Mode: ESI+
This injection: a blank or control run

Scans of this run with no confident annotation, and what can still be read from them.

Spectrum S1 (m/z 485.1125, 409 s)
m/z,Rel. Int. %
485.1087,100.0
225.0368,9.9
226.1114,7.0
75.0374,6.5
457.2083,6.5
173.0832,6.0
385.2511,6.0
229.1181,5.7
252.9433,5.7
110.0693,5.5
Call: Composition C23H21F3N2NaO3S+; not identified further. Another ion of the same compound would help confirm this.

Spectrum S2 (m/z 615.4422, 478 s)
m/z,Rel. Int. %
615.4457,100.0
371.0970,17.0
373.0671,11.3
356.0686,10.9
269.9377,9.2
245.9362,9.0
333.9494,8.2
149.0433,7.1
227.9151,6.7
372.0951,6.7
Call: Ion formula probably C32H64NaO9+. Another ion of the same compound would help confirm this.

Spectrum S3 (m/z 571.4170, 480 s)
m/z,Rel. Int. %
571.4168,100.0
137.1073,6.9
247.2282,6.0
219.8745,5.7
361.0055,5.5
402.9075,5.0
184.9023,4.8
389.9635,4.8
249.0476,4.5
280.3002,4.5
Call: Ion formula probably C30H60NaO8+. Another ion of the same compound would help confirm this.

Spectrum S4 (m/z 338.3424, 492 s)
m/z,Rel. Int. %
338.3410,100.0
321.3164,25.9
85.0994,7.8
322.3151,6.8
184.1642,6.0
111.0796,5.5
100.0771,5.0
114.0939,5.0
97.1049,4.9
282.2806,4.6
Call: Composition C22H44NO+; not identified further.

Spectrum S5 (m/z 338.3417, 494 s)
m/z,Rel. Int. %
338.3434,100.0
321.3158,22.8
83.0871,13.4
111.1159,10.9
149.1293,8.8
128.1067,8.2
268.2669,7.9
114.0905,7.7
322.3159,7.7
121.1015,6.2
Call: Losses from the precursor: NH3 to 321.3158.

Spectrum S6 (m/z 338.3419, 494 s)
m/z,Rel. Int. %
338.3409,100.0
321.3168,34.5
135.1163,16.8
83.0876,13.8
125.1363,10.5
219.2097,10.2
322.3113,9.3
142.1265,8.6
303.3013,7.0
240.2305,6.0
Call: Composition C22H44NO+; not identified further.

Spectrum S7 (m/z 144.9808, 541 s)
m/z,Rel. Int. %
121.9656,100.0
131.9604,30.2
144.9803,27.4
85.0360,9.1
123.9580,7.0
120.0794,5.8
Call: Reads as inorganic or metal-containing ion. Confidence 0.80.

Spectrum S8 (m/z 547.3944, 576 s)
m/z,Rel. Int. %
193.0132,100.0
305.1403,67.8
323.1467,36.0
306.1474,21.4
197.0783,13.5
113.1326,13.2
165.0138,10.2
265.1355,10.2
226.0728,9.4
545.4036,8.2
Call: Unassigned.

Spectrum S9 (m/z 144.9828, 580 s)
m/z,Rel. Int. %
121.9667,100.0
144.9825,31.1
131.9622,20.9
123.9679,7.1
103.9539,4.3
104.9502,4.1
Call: Reads as inorganic or metal-containing ion. Confidence 0.80.

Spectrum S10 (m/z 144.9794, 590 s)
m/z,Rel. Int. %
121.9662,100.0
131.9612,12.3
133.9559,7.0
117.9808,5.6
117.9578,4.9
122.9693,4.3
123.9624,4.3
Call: Reads as inorganic or metal-containing ion. Confidence 0.80.

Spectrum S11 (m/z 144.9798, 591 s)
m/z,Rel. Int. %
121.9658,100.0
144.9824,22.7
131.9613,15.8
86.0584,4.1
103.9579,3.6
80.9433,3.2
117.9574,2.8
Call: Reads as inorganic or metal-containing ion. Confidence 0.80.

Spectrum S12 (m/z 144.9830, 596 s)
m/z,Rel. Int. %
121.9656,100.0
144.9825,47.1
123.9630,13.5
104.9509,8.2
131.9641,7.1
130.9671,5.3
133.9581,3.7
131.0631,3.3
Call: Reads as inorganic or metal-containing ion. Confidence 0.80.

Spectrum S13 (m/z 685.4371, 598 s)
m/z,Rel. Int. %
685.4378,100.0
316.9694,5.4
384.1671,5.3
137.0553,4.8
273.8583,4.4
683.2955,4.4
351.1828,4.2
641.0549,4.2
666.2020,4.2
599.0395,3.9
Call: Ion formula probably C42H63NaO4P+. Another ion of the same compound would help confirm this.

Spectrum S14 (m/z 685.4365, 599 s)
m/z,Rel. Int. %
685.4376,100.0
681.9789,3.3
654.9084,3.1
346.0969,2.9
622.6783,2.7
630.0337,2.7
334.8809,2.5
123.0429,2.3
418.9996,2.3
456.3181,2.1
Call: Composition C42H63NaO4P+; not identified further. Another ion of the same compound would help confirm this.

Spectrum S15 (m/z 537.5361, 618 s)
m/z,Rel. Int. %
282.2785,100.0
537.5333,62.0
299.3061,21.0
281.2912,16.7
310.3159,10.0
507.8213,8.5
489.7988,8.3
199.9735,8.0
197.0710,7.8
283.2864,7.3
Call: Ion C34H69N2O2+, likely [M+H]+ of C34H68N2O2; structure open. Confidence 0.82.
Chance of each structure for C34H68N2O2 [M+H]+: N-[2-(hexadecanoylamino)ethyl]hexadecanamide, CCCCCCCCCCCCCCCC(=O)NCCNC(=O)CCCCCCCCCCCCCCC 38%; 2-hexyl-N-[2-(2-hexyldecanoylamino)ethyl]decanamide, CCCCCCCCC(CCCCCC)C(=O)NCCNC(=O)C(CCCCCC)CCCCCCCC 6%; none of these 56%
Fragment ions: 282.2785: C18H36NO+; 299.3061: C18H39N2O+; 537.5333: C34H69N2O2+ (precursor)

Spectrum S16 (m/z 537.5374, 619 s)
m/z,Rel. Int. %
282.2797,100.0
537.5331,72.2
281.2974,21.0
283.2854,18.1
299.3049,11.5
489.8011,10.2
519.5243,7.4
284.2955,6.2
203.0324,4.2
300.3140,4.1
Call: Ion C34H69N2O2+, likely [M+H]+ of C34H68N2O2; structure open. A better scan would help confirm this. Confidence 0.74.
Chance of each structure for C34H68N2O2 [M+H]+: N-[2-(hexadecanoylamino)ethyl]hexadecanamide, CCCCCCCCCCCCCCCC(=O)NCCNC(=O)CCCCCCCCCCCCCCC 27%; 2-hexyl-N-[2-(2-hexyldecanoylamino)ethyl]decanamide, CCCCCCCCC(CCCCCC)C(=O)NCCNC(=O)C(CCCCCC)CCCCCCCC 5%; none of these 68%
Fragment ions: 282.2797: C18H36NO+; 284.2955: C18H38NO+; 299.3049: C18H39N2O+; 519.5243: C34H67N2O+; 537.5331: C34H69N2O2+ (precursor)

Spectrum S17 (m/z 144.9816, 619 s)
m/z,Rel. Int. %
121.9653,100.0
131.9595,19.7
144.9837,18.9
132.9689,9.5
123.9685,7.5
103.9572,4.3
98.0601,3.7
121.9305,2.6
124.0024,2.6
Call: Reads as inorganic or metal-containing ion. Confidence 0.80.
